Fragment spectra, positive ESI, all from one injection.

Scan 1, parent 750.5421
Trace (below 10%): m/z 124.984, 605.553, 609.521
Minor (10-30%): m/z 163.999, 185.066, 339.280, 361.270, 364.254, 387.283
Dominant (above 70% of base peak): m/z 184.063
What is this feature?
Best ion formula, uncertain: C43H77NO7P+. Much of the strong signal is not assigned to this ion. Observed at 9.4 min.

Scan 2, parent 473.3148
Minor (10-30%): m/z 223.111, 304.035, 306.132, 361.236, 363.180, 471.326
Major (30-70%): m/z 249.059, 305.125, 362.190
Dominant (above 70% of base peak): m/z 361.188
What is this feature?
Best ion formula, uncertain: C29H46O3P+. This scan alone may not settle the call. Much of the strong signal is not assigned to this ion. Observed at 9.7 min.

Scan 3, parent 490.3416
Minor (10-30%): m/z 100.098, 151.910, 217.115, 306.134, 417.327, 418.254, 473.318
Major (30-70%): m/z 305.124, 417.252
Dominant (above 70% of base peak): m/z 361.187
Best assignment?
Best ion formula, uncertain: C31H44N3O2+. Much of the strong signal is not assigned to this ion. Observed at 9.8 min.

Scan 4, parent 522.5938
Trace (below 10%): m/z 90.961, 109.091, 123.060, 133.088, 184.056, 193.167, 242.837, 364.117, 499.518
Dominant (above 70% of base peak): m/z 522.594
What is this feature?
Best ion formula, uncertain: C36H76N+. This scan alone may not settle the call. Observed at 9.9 min.

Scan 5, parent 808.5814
Minor (10-30%): m/z 86.079, 146.968, 176.057, 207.986, 605.551, 625.511, 627.530, 751.525 [C41H77NaO8P+], 808.571
Dominant (above 70% of base peak): m/z 184.063
Which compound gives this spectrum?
Tentatively the lipid PC 36:2 (C44H84NO8P, [M+Na]+). Confidence 0.58. Observed at 9.9 min.

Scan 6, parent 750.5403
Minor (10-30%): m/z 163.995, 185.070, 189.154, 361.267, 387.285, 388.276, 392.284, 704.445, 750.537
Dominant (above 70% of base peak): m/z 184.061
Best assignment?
Best ion formula, uncertain: C43H77NO7P+. Confidence 0.61. Observed at 9.9 min.

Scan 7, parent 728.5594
Minor (10-30%): m/z 97.083, 121.085 [C5H13O3+], 361.267, 392.294, 542.482, 668.492
Major (30-70%): m/z 95.066, 337.268
Dominant (above 70% of base peak): m/z 184.060, 339.283
What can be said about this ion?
Best ion formula, uncertain: C41H79NO7P+. Likely class: Glycerophospholipids. Confidence 0.58. Observed at 10.0 min.

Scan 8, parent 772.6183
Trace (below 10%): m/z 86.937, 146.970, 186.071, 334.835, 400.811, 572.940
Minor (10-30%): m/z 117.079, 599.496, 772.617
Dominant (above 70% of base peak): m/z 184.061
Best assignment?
Ion C44H87NO7P+, likely [M+H]+ of C44H86NO7P; structure open. This scan alone may not settle the call. Confidence 0.84. Observed at 10.3 min.

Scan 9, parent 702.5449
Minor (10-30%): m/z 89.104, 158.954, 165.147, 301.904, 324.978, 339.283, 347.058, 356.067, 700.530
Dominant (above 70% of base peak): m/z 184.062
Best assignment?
Best ion formula, uncertain: C39H77NO7P+. This scan alone may not settle the call. Observed at 10.4 min.

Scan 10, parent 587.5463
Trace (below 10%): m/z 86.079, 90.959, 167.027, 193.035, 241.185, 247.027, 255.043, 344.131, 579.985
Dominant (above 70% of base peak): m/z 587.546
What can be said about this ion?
Best ion formula, uncertain: C36H72N2NaO2+. This ion alone may not settle the call. Observed at 10.4 min.

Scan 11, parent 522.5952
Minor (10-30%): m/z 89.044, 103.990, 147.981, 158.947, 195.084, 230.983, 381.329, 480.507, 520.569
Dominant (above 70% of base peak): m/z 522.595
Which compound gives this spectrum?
Best ion formula, uncertain: C36H76N+. This scan alone may not settle the call. Observed at 10.4 min.

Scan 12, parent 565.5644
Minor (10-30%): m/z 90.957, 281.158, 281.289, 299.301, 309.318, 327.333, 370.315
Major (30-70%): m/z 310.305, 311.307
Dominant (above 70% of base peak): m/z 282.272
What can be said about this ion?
Best ion formula, uncertain: C36H73N2O2+. Much of the strong signal is not assigned to this ion. Observed at 10.4 min.

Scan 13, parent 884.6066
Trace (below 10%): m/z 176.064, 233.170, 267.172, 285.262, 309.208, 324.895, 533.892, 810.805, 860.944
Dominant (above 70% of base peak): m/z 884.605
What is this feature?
Ion formula C46H87NNaO13+; adduct and structure open. This ion alone may not settle the call. Observed at 10.4 min.

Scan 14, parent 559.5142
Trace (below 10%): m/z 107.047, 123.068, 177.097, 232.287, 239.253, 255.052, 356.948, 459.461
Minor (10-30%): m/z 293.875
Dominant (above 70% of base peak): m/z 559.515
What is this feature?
Best ion formula, uncertain: C34H68N2NaO2+. This ion alone may not settle the call. Observed at 10.5 min.

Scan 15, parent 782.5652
Minor (10-30%): m/z 95.072, 226.944, 270.975, 578.522, 723.498 [C39H73NaO8P+], 724.498
Major (30-70%): m/z 146.968, 599.501, 782.561 [C42H82NNaO8P+ precursor]
Dominant (above 70% of base peak): m/z 184.062
What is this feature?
Tentatively the lipid PC O-34:2;O (C42H82NO8P, [M+Na]+). Confidence 0.58. Observed at 10.6 min.

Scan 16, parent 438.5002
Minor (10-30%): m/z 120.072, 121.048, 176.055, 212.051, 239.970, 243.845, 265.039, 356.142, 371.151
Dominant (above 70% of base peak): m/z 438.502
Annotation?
Best ion formula, uncertain: C30H64N+. This scan alone may not settle the call. Much of the strong signal is not assigned to this ion. Observed at 10.8 min.

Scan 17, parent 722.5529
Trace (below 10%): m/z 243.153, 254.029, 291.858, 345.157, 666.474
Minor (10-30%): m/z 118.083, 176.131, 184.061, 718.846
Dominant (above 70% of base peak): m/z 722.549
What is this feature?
Best ion formula, uncertain: C40H77NNaO8+. This ion alone may not settle the call. Observed at 10.9 min.

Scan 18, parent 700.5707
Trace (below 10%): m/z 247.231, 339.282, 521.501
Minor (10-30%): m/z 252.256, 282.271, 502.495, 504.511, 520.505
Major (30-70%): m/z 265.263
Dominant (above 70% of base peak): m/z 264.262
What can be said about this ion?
Ion formula C40H78NO8+; adduct and structure open. Much of the strong signal is not assigned to this ion. Observed at 10.9 min.

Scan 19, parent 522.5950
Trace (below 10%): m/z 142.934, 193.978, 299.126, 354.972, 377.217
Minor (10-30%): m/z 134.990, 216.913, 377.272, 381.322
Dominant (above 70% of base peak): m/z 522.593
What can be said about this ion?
Best ion formula, uncertain: C36H76N+. This scan alone may not settle the call. Observed at 10.9 min.

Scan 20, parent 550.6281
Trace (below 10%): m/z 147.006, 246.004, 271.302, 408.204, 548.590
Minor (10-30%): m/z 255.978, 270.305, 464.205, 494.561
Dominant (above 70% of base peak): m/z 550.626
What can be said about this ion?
Best ion formula, uncertain: C38H80N+. Observed at 11.2 min.

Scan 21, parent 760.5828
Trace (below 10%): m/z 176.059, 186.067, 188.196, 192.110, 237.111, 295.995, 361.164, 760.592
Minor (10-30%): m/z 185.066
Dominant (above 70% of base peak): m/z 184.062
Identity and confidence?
Best ion formula, uncertain: C42H83NO8P+. Observed at 11.7 min.

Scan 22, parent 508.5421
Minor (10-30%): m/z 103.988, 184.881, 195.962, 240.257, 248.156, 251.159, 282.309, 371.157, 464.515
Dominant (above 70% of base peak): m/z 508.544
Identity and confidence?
Best ion formula, uncertain: C34H70NO+. This scan alone may not settle the call. Much of the strong signal is not assigned to this ion. Observed at 12.0 min.

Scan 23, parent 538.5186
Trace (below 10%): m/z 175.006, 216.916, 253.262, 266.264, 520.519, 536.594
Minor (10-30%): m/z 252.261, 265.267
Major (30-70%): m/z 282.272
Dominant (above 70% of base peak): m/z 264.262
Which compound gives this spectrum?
Best ion formula, uncertain: C34H68NO3+. Much of the strong signal is not assigned to this ion. Observed at 12.5 min.

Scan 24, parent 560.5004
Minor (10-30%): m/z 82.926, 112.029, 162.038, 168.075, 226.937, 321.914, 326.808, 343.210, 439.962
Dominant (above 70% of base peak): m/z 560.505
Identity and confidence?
Best ion formula, uncertain: C34H67NNaO3+. This ion alone may not settle the call. Much of the strong signal is not assigned to this ion. Observed at 12.5 min.

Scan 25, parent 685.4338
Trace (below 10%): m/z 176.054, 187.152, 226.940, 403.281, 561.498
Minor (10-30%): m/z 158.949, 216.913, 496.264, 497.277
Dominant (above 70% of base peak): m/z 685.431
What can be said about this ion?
Ion formula C42H63NaO4P+; adduct and structure open. This ion alone may not settle the call. Observed at 12.6 min.

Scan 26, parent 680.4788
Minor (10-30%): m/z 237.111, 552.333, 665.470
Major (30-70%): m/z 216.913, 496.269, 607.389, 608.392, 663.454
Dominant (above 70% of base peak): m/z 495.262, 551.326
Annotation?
[M+NH4]+ of C42H63O4P, probably Tris(2,4-di-tert-butylphenyl)phosphate, CC(C)(C)c1ccc(OP(=O)(Oc2ccc(C(C)(C)C)cc2C(C)(C)C)Oc2ccc(C(C)(C)C)cc2C(C)(C)C)c(C(C)(C)C)c1. Observed at 12.6 min.

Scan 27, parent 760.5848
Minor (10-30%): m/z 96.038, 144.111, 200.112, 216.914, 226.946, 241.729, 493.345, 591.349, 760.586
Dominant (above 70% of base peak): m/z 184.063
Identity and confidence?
Ion formula C42H83NO8P+; adduct and structure open. This scan alone may not settle the call. Much of the strong signal is not assigned to this ion. Observed at 12.9 min.

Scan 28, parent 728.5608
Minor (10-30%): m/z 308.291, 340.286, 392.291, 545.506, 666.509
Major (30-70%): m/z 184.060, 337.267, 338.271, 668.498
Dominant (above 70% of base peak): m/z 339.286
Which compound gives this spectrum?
Ion formula C41H79NO7P+; adduct and structure open. This scan alone may not settle the call. Observed at 13.3 min.

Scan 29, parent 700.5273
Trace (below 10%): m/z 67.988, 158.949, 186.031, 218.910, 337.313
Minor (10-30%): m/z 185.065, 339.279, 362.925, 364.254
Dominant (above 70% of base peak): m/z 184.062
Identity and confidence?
Best ion formula, uncertain: C39H75NO7P+. This scan alone may not settle the call. Observed at 13.3 min.

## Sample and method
Organism or sample type: Homo sapiens
Instrument: maXis
Study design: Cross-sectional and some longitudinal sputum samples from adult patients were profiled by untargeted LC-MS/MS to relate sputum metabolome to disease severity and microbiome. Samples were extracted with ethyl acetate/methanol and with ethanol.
Material: sputum
Method: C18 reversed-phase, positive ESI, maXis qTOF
Study: Cross Sectional CF Sputum Samples
MassIVE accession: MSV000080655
